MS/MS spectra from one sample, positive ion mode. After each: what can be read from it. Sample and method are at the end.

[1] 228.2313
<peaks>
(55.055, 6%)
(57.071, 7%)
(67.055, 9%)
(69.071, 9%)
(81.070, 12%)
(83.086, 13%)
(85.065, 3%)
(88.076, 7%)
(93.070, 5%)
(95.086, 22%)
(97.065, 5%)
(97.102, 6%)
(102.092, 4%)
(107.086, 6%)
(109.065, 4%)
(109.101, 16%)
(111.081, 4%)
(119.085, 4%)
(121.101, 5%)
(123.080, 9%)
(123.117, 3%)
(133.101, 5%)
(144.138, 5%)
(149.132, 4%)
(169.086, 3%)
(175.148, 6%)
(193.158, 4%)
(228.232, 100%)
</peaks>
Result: Small ions: 97.102 C7H13+, 88.076 C4H10NO+, 83.086 C6H11+, 69.071 C5H9+, 57.071 C4H9+, 55.055 C4H7+. tR 12.0 min.

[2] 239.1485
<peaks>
(57.071, 12%) <C4H9+>
(69.071, 20%) <C5H9+>
(81.071, 17%) <C6H9+>
(83.086, 16%) <C6H11+>
(85.065, 14%) <C5H9O+>
(89.060, 100%) <C4H9O2+>
(95.086, 32%) <C7H11+>
(97.065, 13%) <C6H9O+>
(107.086, 16%) <C8H11+>
(109.065, 15%) <C7H9O+>
(109.101, 29%) <C8H13+>
(111.044, 20%) <C6H7O2+>
(111.081, 15%) <C7H11O+>
(113.060, 28%) <C6H9O2+>
(119.085, 11%) <C9H11+>
(121.101, 28%)
(123.080, 80%)
(123.117, 17%) <C9H15+>
(125.096, 12%) <C8H13O+>
(133.086, 34%)
(133.101, 12%)
(135.117, 12%)
(137.096, 17%)
(163.111, 13%)
(179.106, 16%)
(181.086, 24%)
(193.122, 12%)
(239.145, 21%)
</peaks>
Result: Tentatively pentaethylene glycol, OCCOCCOCCOCCOCCO (C10H22O6, [M+H]+). tR 12.0 min.
Ranked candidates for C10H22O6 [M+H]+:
- 55% pentaethylene glycol, OCCOCCOCCOCCOCCO
- 45% other

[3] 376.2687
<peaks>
(55.055, 15%) <C4H7+>
(57.071, 13%) <C4H9+>
(69.071, 29%) <C5H9+>
(81.070, 20%) <C6H9+>
(83.086, 26%) <C6H11+>
(89.060, 100%) <C4H9O2+>
(93.070, 13%) <C7H9+>
(95.086, 32%) <C7H11+>
(97.065, 23%) <C6H9O+>
(97.101, 23%) <C7H13+>
(99.044, 13%) <C5H7O2+>
(101.060, 12%) <C5H9O2+>
(107.086, 19%) <C8H11+>
(109.101, 38%) <C8H13+>
(111.044, 18%) <C6H7O2+>
(111.081, 27%) <C7H11O+>
(115.075, 21%) <C6H11O2+>
(121.101, 23%)
(123.080, 25%)
(123.117, 23%) <C9H15+>
(125.096, 32%) <C8H13O+>
(129.054, 16%) <C6H9O3+>
(133.086, 41%)
(143.070, 22%)
(161.081, 12%) <C7H13O4+>
(189.112, 24%)
(195.122, 51%)
(203.127, 38%)
</peaks>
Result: Tentative composition C19H38NO6+. This scan alone may not settle the call. tR 12.0 min.

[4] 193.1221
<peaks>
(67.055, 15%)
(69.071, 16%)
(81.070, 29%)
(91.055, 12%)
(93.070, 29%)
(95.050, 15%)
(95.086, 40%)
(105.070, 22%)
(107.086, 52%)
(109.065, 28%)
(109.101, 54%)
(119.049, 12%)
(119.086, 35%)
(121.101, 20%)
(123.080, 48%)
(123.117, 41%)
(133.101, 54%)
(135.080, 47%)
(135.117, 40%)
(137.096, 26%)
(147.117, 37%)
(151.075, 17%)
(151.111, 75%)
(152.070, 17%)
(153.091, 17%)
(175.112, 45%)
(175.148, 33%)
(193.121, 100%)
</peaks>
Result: Neutral losses: H2O to 175.112, C2H2O to 151.111, C3H6 to 151.075, CH2O2 to 147.117. Small ions: 123.117 C9H15+, 119.086 C9H11+, 109.101 C8H13+, 107.086 C8H11+, 105.070 C8H9+, 95.086 C7H11+, 93.070 C7H9+, 91.055 C7H7+, 81.070 C6H9+, 69.071 C5H9+, 67.055 C5H7+. Often a marker: 91.055 (benzyl or tropylium); isomers are possible. tR 12.0 min.

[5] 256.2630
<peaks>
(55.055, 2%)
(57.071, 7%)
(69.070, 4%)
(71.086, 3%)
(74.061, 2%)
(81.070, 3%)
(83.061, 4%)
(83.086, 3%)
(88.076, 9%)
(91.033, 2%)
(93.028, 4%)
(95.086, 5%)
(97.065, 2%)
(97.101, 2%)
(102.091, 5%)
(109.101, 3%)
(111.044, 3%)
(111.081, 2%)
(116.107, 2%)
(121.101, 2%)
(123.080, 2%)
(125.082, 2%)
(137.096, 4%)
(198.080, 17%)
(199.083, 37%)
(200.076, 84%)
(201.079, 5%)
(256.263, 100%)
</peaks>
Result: Small ions: 88.076 C4H10NO+, 57.071 C4H9+. tR 12.1 min.

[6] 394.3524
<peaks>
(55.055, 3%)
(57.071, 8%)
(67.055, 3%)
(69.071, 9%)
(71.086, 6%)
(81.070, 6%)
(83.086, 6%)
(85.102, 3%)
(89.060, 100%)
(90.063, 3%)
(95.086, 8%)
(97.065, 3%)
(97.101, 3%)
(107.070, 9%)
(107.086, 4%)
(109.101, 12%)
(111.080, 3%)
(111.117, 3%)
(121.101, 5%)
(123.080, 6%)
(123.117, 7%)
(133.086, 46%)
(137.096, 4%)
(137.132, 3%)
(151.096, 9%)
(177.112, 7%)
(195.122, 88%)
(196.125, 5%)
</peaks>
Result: The ion is C21H48NO5+. This scan alone may not settle the call. tR 12.1 min.

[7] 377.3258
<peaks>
(57.071, 10%) <C4H9+>
(69.070, 12%) <C5H9+>
(71.086, 9%) <C5H11+>
(81.070, 10%) <C6H9+>
(83.086, 10%) <C6H11+>
(85.102, 6%) <C6H13+>
(89.060, 100%)
(95.086, 13%) <C7H11+>
(97.065, 8%) <C6H9O+>
(97.101, 6%) <C7H13+>
(99.044, 6%) <C5H7O2+>
(107.070, 10%) <C4H11O3+>
(107.086, 7%) <C8H11+>
(109.065, 5%) <C7H9O+>
(109.101, 17%) <C8H13+>
(111.044, 6%) <C6H7O2+>
(111.080, 6%) <C7H11O+>
(115.075, 5%) <C6H11O2+>
(121.101, 8%)
(123.080, 14%)
(123.117, 9%) <C9H15+>
(125.096, 7%)
(133.086, 40%)
(149.132, 5%)
(151.096, 7%)
(177.112, 6%)
(195.122, 48%)
(203.127, 5%)
</peaks>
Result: Tentatively 2-[2-[2-(2-tridecoxyethoxy)ethoxy]ethoxy]ethanol, CCCCCCCCCCCCCOCCOCCOCCOCCO or a related isomer (C21H44O5, [M+H]+). Likely class: Organooxygen compounds. tR 12.1 min.
Ranked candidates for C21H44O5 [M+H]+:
- 57% 2-[2-[2-(2-tridecoxyethoxy)ethoxy]ethoxy]ethanol, CCCCCCCCCCCCCOCCOCCOCCOCCO
- 43% other

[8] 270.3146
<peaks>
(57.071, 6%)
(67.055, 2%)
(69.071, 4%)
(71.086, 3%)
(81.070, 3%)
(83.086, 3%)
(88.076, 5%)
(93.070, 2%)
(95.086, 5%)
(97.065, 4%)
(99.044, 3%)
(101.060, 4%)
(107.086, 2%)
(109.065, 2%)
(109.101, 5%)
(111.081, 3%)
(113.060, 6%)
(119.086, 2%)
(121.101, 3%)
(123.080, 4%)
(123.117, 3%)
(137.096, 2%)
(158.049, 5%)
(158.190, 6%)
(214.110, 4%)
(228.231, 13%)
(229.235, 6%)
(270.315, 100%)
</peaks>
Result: Small ions: 71.086 C5H11+, 69.071 C5H9+, 67.055 C5H7+, 57.071 C4H9+. tR 12.1 min.

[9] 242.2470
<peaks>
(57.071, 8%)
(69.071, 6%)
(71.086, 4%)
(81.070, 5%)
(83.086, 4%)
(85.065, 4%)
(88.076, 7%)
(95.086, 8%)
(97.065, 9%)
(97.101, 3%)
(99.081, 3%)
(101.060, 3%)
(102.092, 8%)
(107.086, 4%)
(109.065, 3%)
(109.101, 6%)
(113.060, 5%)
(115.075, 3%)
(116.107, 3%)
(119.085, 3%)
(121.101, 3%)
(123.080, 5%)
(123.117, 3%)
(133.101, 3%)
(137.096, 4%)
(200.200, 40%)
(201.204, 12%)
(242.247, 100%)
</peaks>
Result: Neutral losses: C3H6 to 200.200. Small ions: 97.101 C7H13+, 88.076 C4H10NO+, 83.086 C6H11+, 71.086 C5H11+, 69.071 C5H9+, 57.071 C4H9+. tR 12.1 min.

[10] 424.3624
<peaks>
(55.055, 8%) <C4H7+>
(57.071, 16%) <C4H9+>
(67.055, 8%) <C5H7+>
(69.071, 24%) <C5H9+>
(71.086, 13%) <C5H11+>
(81.070, 15%) <C6H9+>
(83.086, 16%) <C6H11+>
(85.102, 9%) <C6H13+>
(89.060, 100%)
(93.070, 8%) <C7H9+>
(95.086, 27%) <C7H11+>
(97.065, 11%) <C6H9O+>
(97.101, 11%) <C7H13+>
(99.044, 9%) <C5H7O2+>
(107.086, 13%) <C8H11+>
(109.065, 8%) <C7H9O+>
(109.101, 35%) <C8H13+>
(111.080, 9%) <C7H11O+>
(111.117, 9%) <C8H15+>
(121.101, 15%)
(123.080, 20%)
(123.117, 17%) <C9H15+>
(133.086, 65%)
(135.117, 9%) <C10H15+>
(137.096, 9%) <C9H13O+>
(137.132, 8%)
(177.112, 11%)
(239.148, 61%)
</peaks>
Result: [M+NH4]+ of C22H46O6; probably Laureth-5, CCCCCCCCCCCCOCCOCCOCCOCCOCCO or a near isomer. Likely class: Organooxygen compounds. tR 12.1 min.
Ranked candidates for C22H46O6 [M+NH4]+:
- 18% Laureth-5, CCCCCCCCCCCCOCCOCCOCCOCCOCCO
- 8% CCCCCCCCCCC(C)OCCOCCOCCOCCOCCO
- 5% CCCCCCCCCC(CC)OCCOCCOCCOCCOCCO
- 69% other

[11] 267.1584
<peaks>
(57.071, 16%) <C4H9+>
(67.055, 20%) <C5H7+>
(69.071, 39%) <C5H9+>
(81.070, 47%) <C6H9+>
(83.086, 32%) <C6H11+>
(93.070, 23%) <C7H9+>
(95.086, 57%) <C7H11+>
(97.065, 21%) <C6H9O+>
(97.101, 19%) <C7H13+>
(98.984, 100%)
(107.086, 35%) <C8H11+>
(109.065, 46%) <C7H9O+>
(109.101, 51%) <C8H13+>
(111.081, 20%) <C7H11O+>
(113.060, 22%) <C6H9O2+>
(119.086, 31%) <C9H11+>
(121.101, 40%)
(123.080, 65%)
(123.117, 28%) <C9H15+>
(133.101, 25%)
(135.117, 17%)
(137.096, 25%)
(161.132, 16%)
(163.111, 17%)
(169.086, 24%)
(209.116, 35%)
(212.096, 17%)
(235.168, 24%)
</peaks>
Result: The ion is C15H23O4+. tR 12.1 min.

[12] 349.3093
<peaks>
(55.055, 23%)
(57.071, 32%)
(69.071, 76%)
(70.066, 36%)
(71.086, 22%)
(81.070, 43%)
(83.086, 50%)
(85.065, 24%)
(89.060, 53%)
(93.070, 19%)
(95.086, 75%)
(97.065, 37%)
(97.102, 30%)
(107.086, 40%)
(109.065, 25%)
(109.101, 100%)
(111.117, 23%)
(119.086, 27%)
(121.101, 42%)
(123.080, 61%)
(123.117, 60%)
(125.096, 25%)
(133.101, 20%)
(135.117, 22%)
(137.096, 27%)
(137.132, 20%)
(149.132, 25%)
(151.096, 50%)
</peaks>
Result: Small ions: 135.117 C10H15+, 123.117 C9H15+, 119.086 C9H11+, 111.117 C8H15+, 109.101 C8H13+, 107.086 C8H11+, 97.102 C7H13+, 95.086 C7H11+, 93.070 C7H9+, 89.060 C4H9O2+, 83.086 C6H11+, 81.070 C6H9+, 71.086 C5H11+, 70.066 C4H8N+, 69.071 C5H9+, 57.071 C4H9+, 55.055 C4H7+. Often a marker: 89.060 (polyethylene glycol unit), 70.066 (proline immonium); isomers are possible. tR 12.1 min.

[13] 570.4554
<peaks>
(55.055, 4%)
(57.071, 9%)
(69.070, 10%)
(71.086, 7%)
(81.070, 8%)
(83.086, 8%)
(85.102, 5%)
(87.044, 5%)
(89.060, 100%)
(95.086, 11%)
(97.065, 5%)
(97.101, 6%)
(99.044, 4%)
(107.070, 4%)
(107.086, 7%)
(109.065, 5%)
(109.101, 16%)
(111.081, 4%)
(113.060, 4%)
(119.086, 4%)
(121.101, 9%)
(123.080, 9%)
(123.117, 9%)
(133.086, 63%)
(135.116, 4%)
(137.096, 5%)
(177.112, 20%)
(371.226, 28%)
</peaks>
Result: Small ions: 123.117 C9H15+, 109.101 C8H13+, 107.086 C8H11+, 97.101 C7H13+, 95.086 C7H11+, 89.060 C4H9O2+, 83.086 C6H11+, 81.070 C6H9+, 71.086 C5H11+, 69.070 C5H9+, 57.071 C4H9+. Often a marker: 89.060 (polyethylene glycol unit); isomers are possible. tR 12.1 min.

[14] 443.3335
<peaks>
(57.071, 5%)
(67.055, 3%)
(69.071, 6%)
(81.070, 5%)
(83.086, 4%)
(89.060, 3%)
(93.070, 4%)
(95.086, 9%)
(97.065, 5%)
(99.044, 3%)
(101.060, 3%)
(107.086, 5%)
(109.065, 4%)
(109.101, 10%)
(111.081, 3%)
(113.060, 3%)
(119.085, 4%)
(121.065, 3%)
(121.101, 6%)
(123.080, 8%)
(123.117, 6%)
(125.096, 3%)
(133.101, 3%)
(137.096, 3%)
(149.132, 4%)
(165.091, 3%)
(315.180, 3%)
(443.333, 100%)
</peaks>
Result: Small ions: 119.085 C9H11+, 109.101 C8H13+, 107.086 C8H11+, 95.086 C7H11+, 93.070 C7H9+, 89.060 C4H9O2+, 83.086 C6H11+, 81.070 C6H9+, 69.071 C5H9+, 67.055 C5H7+, 57.071 C4H9+. Often a marker: 89.060 (polyethylene glycol unit); isomers are possible. tR 12.1 min.

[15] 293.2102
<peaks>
(55.055, 22%) <C4H7+>
(57.071, 31%) <C4H9+>
(67.055, 32%) <C5H7+>
(69.070, 52%) <C5H9+>
(74.061, 39%)
(81.070, 52%) <C6H9+>
(83.086, 33%) <C6H11+>
(85.065, 24%) <C5H9O+>
(93.070, 34%) <C7H9+>
(95.086, 72%) <C7H11+>
(97.065, 25%) <C6H9O+>
(107.086, 51%) <C8H11+>
(109.065, 29%) <C7H9O+>
(109.101, 75%) <C8H13+>
(111.080, 24%) <C7H11O+>
(119.085, 31%) <C9H11+>
(121.101, 47%)
(123.080, 100%)
(123.117, 47%) <C9H15+>
(133.101, 24%)
(135.080, 25%)
(135.116, 25%)
(137.096, 32%)
(149.132, 21%)
(151.111, 22%)
(219.137, 56%)
(220.141, 21%)
(275.200, 24%)
</peaks>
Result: Tentative composition C18H29O3+. tR 12.1 min.

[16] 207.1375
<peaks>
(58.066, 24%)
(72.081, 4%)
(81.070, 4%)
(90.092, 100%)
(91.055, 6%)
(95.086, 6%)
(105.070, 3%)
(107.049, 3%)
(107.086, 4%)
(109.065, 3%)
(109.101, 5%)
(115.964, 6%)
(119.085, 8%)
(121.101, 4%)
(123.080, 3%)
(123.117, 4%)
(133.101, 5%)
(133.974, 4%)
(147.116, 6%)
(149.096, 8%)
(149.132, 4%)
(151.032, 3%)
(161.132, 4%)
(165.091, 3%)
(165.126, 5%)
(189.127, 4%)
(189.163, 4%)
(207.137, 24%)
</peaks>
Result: The ion is C13H19O2+. Possibly formed in the source. Some main peaks are unassigned, so the spectrum may be mixed. tR 12.1 min.

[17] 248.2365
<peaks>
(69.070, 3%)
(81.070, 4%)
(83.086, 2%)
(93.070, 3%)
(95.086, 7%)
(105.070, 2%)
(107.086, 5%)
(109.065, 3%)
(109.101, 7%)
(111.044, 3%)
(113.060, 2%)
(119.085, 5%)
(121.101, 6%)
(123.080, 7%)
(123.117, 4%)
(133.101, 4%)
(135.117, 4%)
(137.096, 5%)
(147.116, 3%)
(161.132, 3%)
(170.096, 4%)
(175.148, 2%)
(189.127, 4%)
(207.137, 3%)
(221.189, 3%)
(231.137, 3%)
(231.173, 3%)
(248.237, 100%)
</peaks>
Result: Small ions: 123.117 C9H15+, 119.085 C9H11+, 109.101 C8H13+, 107.086 C8H11+, 105.070 C8H9+, 95.086 C7H11+, 93.070 C7H9+, 83.086 C6H11+, 81.070 C6H9+, 69.070 C5H9+. tR 12.1 min.

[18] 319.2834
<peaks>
(57.071, 44%) <C4H9+>
(69.070, 8%) <C5H9+>
(71.086, 36%) <C5H11+>
(81.070, 8%) <C6H9+>
(83.086, 5%) <C6H11+>
(85.101, 25%) <C6H13+>
(89.060, 100%)
(93.070, 5%) <C7H9+>
(95.086, 12%) <C7H11+>
(97.065, 9%) <C6H9O+>
(101.060, 5%) <C5H9O2+>
(107.070, 9%) <C4H11O3+>
(107.085, 8%) <C8H11+>
(109.064, 8%) <C7H9O+>
(109.101, 16%) <C8H13+>
(113.059, 7%) <C6H9O2+>
(117.054, 8%) <C5H9O3+>
(119.085, 5%)
(121.101, 9%)
(123.080, 12%)
(123.116, 7%)
(133.085, 14%)
(135.116, 5%)
(137.095, 6%)
(149.132, 6%)
(151.096, 26%)
(287.160, 6%)
(288.194, 6%)
</peaks>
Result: [M+H]+ of C18H38O4; probably Triethylene Glycol Monododecyl Ether, CCCCCCCCCCCCOCCOCCOCCO or a near isomer. Likely class: Organooxygen compounds. tR 12.1 min.
Ranked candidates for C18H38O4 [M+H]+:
- 72% Triethylene Glycol Monododecyl Ether, CCCCCCCCCCCCOCCOCCOCCO
- 28% other

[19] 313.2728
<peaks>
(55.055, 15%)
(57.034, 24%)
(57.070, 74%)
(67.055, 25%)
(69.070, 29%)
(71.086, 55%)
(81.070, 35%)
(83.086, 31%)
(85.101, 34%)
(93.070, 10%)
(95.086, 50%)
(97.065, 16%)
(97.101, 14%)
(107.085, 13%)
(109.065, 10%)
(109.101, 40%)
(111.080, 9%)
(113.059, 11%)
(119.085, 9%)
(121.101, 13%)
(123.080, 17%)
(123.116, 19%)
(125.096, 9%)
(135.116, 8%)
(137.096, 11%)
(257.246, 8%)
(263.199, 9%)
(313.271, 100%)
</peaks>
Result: Small ions: 109.101 C8H13+, 107.085 C8H11+, 97.101 C7H13+, 95.086 C7H11+, 93.070 C7H9+, 85.101 C6H13+, 83.086 C6H11+, 81.070 C6H9+, 71.086 C5H11+, 69.070 C5H9+, 67.055 C5H7+, 57.070 C4H9+, 57.034 C3H5O+, 55.055 C4H7+. tR 12.1 min.

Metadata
Source given for the study: environmental samples
Extract: PPL solid-phase extraction
Method: laboratory 12
Material: algae extract 45% in marine DOM
Data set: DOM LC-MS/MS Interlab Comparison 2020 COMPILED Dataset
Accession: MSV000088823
